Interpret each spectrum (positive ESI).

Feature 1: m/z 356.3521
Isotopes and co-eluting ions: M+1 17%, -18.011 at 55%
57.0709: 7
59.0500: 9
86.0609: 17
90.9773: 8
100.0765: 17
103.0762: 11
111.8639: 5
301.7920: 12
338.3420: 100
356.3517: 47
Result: Tentative composition C22H46NO2+. This scan alone may not settle the call. Elutes at 172 s. Collision energy 40.

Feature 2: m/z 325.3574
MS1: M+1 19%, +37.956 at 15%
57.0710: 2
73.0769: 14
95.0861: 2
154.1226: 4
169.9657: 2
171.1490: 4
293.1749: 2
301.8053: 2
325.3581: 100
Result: Small ions: 95.0861 C7H11+, 73.0769 C3H9N2+. Elutes at 174 s. Collision energy 40.

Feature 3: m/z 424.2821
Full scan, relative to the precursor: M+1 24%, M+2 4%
88.1129: 100 "C5H14N+"
89.0604: 27
96.9938: 7
133.0856: 14
189.0393: 6
239.1491: 28
275.2318: 8
301.7793: 14
362.8748: 8
Result: Tentative composition C22H43KNO4+. This ion alone may not settle the call. Elutes at 177 s. Collision energy 40.

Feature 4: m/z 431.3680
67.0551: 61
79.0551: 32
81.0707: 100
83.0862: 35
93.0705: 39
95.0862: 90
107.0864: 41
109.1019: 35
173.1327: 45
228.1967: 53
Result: Small ions: 109.1019 C8H13+, 107.0864 C8H11+, 95.0862 C7H11+, 93.0705 C7H9+, 83.0862 C6H11+, 81.0707 C6H9+, 79.0551 C6H7+, 67.0551 C5H7+. The spectrum may be mixed. Elutes at 177 s. Collision energy 40.

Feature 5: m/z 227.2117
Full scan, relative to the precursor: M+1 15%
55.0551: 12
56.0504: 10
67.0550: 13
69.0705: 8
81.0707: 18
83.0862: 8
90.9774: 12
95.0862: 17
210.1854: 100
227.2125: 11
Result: C13H27N2O+; most likely C13H26N2O as [M+H]+. No structure assigned. Elutes at 177 s. Collision energy 40.

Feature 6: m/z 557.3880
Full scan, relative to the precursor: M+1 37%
81.0454: 14 "C4H5N2+"
122.0717: 100 "C6H8N3+"
126.0373: 14 "C6H8NS+"
436.3257: 11
Result: C32H53N4O2S+; most likely C32H53N4O2S as [M]+. No structure assigned. Likely class: Diazines. Elutes at 178 s. Collision energy 40.
Ranked candidates for C32H53N4O2S [M]+: CCCCCCCCC=CCCCCCCCCCC(=O)OCCc1sc[n+](Cc2cnc(C)nc2N)c1C (in silico): 15%; CCCCCCCCC=CCCCCCCCCCC(=O)Nc1nc(C)ncc1C[n+]1csc(CCO)c1C (in silico): 6%; none of these: 79%

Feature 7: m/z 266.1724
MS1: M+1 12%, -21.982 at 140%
69.9102: 3
87.0450: 3 "C4H7O2+"
102.1274: 3 "C6H16N+"
234.0615: 3
266.1730: 100 "precursor"
Result: C13H25NNaO3+; most likely C13H25NO3 as [M+Na]+. No structure assigned. This ion alone may not settle the call. Elutes at 178 s. Collision energy 40.

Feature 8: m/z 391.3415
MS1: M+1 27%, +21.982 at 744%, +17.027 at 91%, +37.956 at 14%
57.0344: 100 "C3H5O+"
57.0708: 91 "C4H9+"
59.0501: 24 "C3H7O+"
71.0864: 69 "C5H11+"
75.0449: 95 "C3H7O2+"
85.1019: 33 "C6H13+"
87.0448: 23 "C4H7O2+"
113.0603: 39 "C6H9O2+"
149.0233: 89
149.0813: 23 "C6H13O4+"
Result: Tentatively 3-(3-hexadecoxy-2-hydroxypropoxy)propane-1,2-diol, CCCCCCCCCCCCCCCCOCC(O)COCC(O)CO or a related isomer (C22H46O5, [M+H]+). Likely class: Glycerolipids. Elutes at 179 s. Collision energy 40.
Ranked candidates for C22H46O5 [M+H]+: 3-(3-hexadecoxy-2-hydroxypropoxy)propane-1,2-diol, CCCCCCCCCCCCCCCCOCC(O)COCC(O)CO: 22%; CC(C)CCCC(C)CCCC(C)CCCOCC(O)COCC(O)CO: 14%; none of these: 64%

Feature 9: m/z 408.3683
57.0345: 56 "C3H5O+"
57.0709: 53 "C4H9+"
71.0865: 34 "C5H11+"
75.0449: 39 "C3H7O2+"
81.0193: 100 "CH5O4+"
89.0604: 91
149.0814: 36 "C6H13O4+"
195.1228: 94
250.1788: 84
301.7970: 67
Result: C22H50NO5+; most likely C22H46O5 as [M+NH4]+. No structure assigned. This scan alone may not settle the call. The spectrum may be mixed. Elutes at 180 s. Collision energy 40.
Ranked candidates for C22H46O5 [M+NH4]+: 2-[2-[2-(2-tetradecoxyethoxy)ethoxy]ethoxy]ethanol, CCCCCCCCCCCCCCOCCOCCOCCOCCO: 24%; none of these: 76%

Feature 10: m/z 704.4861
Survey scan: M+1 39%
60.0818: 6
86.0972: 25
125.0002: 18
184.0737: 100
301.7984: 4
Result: Ranked ion formulas (unconfirmed): C37H71NO9P+ (score 0.81, explains 80%). If right, neutral C37H70NO9P, [M+H]+. Assuming C37H71NO9P+: assigned ions: 184.0737 C5H15NO4P+, 125.0002 C2H6O4P+, 86.0972 C5H12N+, 60.0818 C3H10N+. Elutes at 181 s. Collision energy 40.

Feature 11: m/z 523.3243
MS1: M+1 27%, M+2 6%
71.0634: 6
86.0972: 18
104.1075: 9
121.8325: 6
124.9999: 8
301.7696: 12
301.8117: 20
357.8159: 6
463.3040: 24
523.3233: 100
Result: Small ions: 104.1075 C5H14NO+, 86.0972 C5H12N+. Elutes at 182 s. Collision energy 40.

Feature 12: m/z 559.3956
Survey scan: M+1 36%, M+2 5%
59.0613: 100 "C2H7N2+"
67.8974: 4
301.7984: 14
547.4915: 4
Result: Tentative composition C29H55N2O8+. This ion alone may not settle the call. Elutes at 182 s. Collision energy 40.

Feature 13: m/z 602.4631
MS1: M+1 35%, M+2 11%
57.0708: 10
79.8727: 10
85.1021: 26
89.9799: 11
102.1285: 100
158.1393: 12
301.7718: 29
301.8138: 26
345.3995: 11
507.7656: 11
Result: Small ions: 102.1285 C6H16N+, 85.1021 C6H13+, 57.0708 C4H9+. Ranked ion formulas (unconfirmed): C33H64NO8+ (score 0.36, explains 40%). Elutes at 183 s. Collision energy 40.

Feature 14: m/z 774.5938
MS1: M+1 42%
57.0708: 38 "C4H9+"
71.0864: 28 "C5H11+"
73.0657: 12 "C4H9O+"
85.1021: 18 "C6H13+"
87.0447: 11 "C4H7O2+"
89.0605: 100 "C4H9O2+"
133.0862: 50 "C6H13O3+"
177.1113: 21
299.2951: 8
301.8066: 7
Result: Tentatively CCCCCCCCCCCCCCCOCCOCCOCCOCCOCCOCCOCCOCCOCCOCCOCCOCCO or a related isomer (C39H80O13, [M+NH4]+). Likely class: Organooxygen compounds. Elutes at 183 s. Collision energy 40.
Ranked candidates for C39H80O13 [M+NH4]+: CCCCCCCCCCCCCCCOCCOCCOCCOCCOCCOCCOCCOCCOCCOCCOCCOCCO: 56%; none of these: 44%

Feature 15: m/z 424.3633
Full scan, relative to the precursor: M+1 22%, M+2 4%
88.1128: 100
89.0605: 29
133.0868: 17
142.1228: 6
189.0656: 8
215.7744: 7
239.1498: 29 "C10H23O6+"
248.0847: 7
301.7782: 13
301.8117: 14
Result: Tentative composition C22H50NO6+. Likely class: Organooxygen compounds. Elutes at 184 s. Collision energy 40.

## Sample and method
Organism: Homo sapiens
MS platform: Thermo Q Exactive HF hybrid Orbitrap
Study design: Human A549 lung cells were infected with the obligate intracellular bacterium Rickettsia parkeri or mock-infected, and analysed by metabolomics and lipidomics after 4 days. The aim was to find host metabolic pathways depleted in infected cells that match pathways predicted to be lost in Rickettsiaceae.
Sample metadata: treatment: mock infection (DMEM only); strain: A549; time: 4 days; material: A549 cells
Dataset: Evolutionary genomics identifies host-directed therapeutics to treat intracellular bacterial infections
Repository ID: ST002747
